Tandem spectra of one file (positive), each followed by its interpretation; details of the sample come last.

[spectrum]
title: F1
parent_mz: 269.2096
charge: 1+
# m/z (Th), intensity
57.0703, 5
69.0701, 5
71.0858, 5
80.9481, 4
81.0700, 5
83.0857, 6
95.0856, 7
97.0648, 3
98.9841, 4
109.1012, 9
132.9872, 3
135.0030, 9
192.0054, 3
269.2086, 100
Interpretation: Ion formula probably C14H30NaO3+. Another ion of the same compound would help confirm this. Observed at 325 s.
Annotated peaks: 269.2086 = C14H30NaO3+ precursor | 109.1012 = C8H13+ | 97.0648 = C6H9O+ | 95.0856 = C7H11+ | 83.0857 = C6H11+ | 81.0700 = C6H9+ | 71.0858 = C5H11+ | 69.0701 = C5H9+ | 57.0703 = C4H9+

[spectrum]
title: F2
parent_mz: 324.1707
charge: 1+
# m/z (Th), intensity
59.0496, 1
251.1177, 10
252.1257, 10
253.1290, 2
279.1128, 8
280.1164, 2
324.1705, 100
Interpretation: [M+H]+ of C19H21N3O2; a weak lead is COc1ccc(-c2nc3ccc(C)cn3c2CC(=O)N(C)C)cc1 or something close to it. Class: Azoles. Observed at 187 s.
Possible structures for C19H21N3O2 [M+H]+ (probability): COc1ccc(-c2nc3ccc(C)cn3c2CC(=O)N(C)C)cc1 (13%) | Cc1ccc(-c2[nH]c3cc(=O)c(C)cn3c2CC(=O)N(C)C)cc1 (6%) | Cc1ccc(-c2nc3c(O)cc(C)cn3c2CC(=O)N(C)C)cc1 (5%) | none of these (76%)
Annotated peaks: 324.1705 = C19H22N3O2+ precursor | 279.1128 = C17H15N2O2+ | 252.1257 = C16H16N2O+• | 251.1177 = C16H15N2O+ | 59.0496 = C3H7O+

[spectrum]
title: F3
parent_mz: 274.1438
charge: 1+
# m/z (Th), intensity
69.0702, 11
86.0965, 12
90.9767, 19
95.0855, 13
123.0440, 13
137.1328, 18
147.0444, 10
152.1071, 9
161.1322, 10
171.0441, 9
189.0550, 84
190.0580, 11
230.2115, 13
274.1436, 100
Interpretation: Tentatively O=C(C=CC=Cc1ccc(O)c(O)c1)N1CCCCC1 (C16H19NO3, [M+H]+). Observed at 232 s.
Possible structures for C16H19NO3 [M+H]+ (probability): O=C(C=CC=Cc1ccc(O)c(O)c1)N1CCCCC1 (51%) | none of these (49%)
Annotated peaks: 274.1436 = C16H20NO3+ precursor | 189.0550 = C11H9O3+ | 171.0441 = C11H7O2+ | 161.1322 = C12H17+ | 152.1071 = C9H14NO+ | 147.0444 = C9H7O2+ | 137.1328 = C10H17+ | 123.0440 = C7H7O2+ | 95.0855 = C7H11+ | 86.0965 = C5H12N+ | 69.0702 = C5H9+

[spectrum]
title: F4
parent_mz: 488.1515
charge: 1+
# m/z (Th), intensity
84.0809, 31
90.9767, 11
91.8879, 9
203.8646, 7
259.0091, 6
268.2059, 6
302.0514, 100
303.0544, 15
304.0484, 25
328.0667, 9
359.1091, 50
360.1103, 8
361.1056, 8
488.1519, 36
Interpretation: Neutral losses: C5H7NO3 to 359.1091. Small ions: 84.0809 C5H10N+. Possible markers: 84.0809 (lysine or pipecolate immonium). Tentative formulas, best first: C20H30N3O7S2+ 0.10. Observed at 184 s.

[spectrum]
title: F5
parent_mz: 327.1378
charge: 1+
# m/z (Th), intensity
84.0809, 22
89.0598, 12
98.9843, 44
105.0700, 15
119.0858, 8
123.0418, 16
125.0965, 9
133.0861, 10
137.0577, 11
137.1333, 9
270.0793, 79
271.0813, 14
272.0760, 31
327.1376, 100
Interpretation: Tentatively Clozapine, CN1CCN(C2=Nc3cc(Cl)ccc3Nc3ccccc32)CC1 (C18H19ClN4, [M+H]+). Observed at 284 s.

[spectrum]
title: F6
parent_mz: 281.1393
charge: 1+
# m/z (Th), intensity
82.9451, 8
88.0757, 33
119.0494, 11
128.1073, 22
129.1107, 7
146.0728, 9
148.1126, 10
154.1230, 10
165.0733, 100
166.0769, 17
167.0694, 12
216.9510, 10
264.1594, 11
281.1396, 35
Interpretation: Tentatively 2-Methyl-4'-(methylthio)-2-morpholinopropiophenone, CSc1ccc(C(=O)C(C)(C)N2CCOCC2)cc1 (C15H21NO2S, [M+H]+). What was isolated is the M+1 isotope of that ion. Observed at 186 s.

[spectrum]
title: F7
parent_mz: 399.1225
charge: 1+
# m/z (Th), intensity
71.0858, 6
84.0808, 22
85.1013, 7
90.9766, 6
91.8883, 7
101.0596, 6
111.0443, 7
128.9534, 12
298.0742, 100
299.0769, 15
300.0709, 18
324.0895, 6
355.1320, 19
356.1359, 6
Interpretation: Neutral losses: CO2 to 355.1320. Small ions: 111.0443 C6H7O2+, 101.0596 C5H9O2+, 85.1013 C6H13+, 84.0808 C5H10N+, 71.0858 C5H11+. Possible markers: 84.0808 (lysine or pipecolate immonium). Tentative formulas, best first: C17H23N2O7S+ 0.10. Observed at 185 s.

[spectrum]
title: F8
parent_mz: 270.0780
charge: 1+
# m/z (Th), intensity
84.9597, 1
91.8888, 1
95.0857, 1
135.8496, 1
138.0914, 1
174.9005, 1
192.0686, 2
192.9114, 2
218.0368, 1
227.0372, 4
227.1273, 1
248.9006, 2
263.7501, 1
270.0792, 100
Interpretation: Small ions: 138.0914 C8H12NO+, 95.0857 C7H11+. Observed at 180 s.

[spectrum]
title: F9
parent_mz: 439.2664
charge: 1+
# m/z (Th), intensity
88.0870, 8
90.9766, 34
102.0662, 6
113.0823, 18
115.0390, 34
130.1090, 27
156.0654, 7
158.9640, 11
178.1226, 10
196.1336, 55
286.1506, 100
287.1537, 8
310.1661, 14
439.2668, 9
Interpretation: Small ions: 156.0654 C7H10NO3+, 115.0390 C5H7O3+, 113.0823 C4H9N4+, 102.0662 C3H8N3O+, 88.0870 C3H10N3+. Tentative formulas, best first: C20H35N6O5+ 0.18. Observed at 195 s.

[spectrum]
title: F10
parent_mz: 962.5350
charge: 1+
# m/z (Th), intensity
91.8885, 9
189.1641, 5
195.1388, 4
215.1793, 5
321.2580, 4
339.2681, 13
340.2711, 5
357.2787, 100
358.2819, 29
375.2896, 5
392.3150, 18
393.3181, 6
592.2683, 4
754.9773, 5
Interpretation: [2M+NH4]+ of C24H40O7S; a weak lead is CC(CCC(=O)O)C1CCC2C3CCC4CC(OS(=O)(=O)O)CCC4(C)C3CC(O)C12C or something close to it. Another ion of the same compound would help confirm this. Observed at 262 s.
Annotated peaks: 375.2896 = C24H39O3+ | 357.2787 = C24H37O2+ | 339.2681 = C24H35O+ | 321.2580 = C24H33+ | 215.1793 = C16H23+ | 195.1388 = C12H19O2+ | 189.1641 = C14H21+

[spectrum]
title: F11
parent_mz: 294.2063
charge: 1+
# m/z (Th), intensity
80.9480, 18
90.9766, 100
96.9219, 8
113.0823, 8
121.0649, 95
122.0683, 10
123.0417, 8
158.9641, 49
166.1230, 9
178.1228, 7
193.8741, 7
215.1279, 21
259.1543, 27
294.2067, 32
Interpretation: Ion formula probably C17H28NO3+. Some main peaks are unassigned, so the spectrum may be mixed. Observed at 193 s.

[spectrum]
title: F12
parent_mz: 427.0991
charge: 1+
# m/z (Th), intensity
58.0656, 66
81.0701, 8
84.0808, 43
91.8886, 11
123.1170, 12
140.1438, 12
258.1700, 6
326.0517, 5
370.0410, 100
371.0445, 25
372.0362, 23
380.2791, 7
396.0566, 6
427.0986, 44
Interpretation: Small ions: 140.1438 C9H18N+, 123.1170 C9H15+, 84.0808 C5H10N+, 81.0701 C6H9+, 58.0656 C3H8N+. Possible markers: 84.0808 (lysine or pipecolate immonium). Tentative formulas, best first: C18H23N2O6S2+ 0.29; C21H20ClN4O2S+ 0.14. Observed at 233 s.

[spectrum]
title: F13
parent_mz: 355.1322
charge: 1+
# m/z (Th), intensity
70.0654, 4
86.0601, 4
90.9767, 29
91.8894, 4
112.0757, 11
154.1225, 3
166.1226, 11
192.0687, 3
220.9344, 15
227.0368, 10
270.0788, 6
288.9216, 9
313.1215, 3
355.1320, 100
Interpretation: Ion formula probably C19H20ClN4O+. Another ion of the same compound would help confirm this. Observed at 183 s.
Annotated peaks: 355.1320 = C19H20ClN4O+ precursor | 313.1215 = C17H18ClN4+ | 270.0788 = C15H13ClN3+ | 227.0368 = C13H8ClN2+ | 192.0687 = C13H8N2+• | 166.1226 = C10H16NO+ | 154.1225 = C9H16NO+ | 112.0757 = C6H10NO+ | 86.0601 = C4H8NO+ | 70.0654 = C4H8N+

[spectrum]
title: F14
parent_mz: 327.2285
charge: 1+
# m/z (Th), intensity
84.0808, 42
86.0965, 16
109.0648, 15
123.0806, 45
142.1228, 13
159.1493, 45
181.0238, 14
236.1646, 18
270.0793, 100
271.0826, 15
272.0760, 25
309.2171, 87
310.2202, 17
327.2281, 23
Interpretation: Neutral losses: H2O to 309.2171, C3H9NO2 to 236.1646. Small ions: 159.1493 C8H19N2O+, 142.1228 C8H16NO+, 123.0806 C8H11O+, 109.0648 C7H9O+, 86.0965 C5H12N+, 84.0808 C5H10N+. Possible markers: 86.0965 (leucine or isoleucine immonium), 84.0808 (lysine or pipecolate immonium). Observed at 177 s.

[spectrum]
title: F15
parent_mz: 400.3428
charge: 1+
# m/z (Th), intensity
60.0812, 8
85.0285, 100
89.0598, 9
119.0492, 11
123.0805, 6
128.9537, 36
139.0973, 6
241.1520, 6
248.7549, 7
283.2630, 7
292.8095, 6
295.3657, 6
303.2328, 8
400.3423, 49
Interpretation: Ion formula probably C23H46NO4+. Class: Fatty Acyls. Observed at 322 s.
Annotated peaks: 400.3423 = C23H46NO4+ precursor | 283.2630 = C18H35O2+ | 123.0805 = C8H11O+ | 119.0492 = C8H7O+ | 85.0285 = C4H5O2+ | 60.0812 = C3H10N+

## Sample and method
Sample origin: Homo sapiens
Acquired on: Q Exactive
Study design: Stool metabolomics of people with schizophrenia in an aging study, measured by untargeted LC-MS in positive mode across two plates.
Material: stool
Method: positive mode, Q Exactive
Clinical group: schizophrenia
Data set: Schizophrenia and aging study
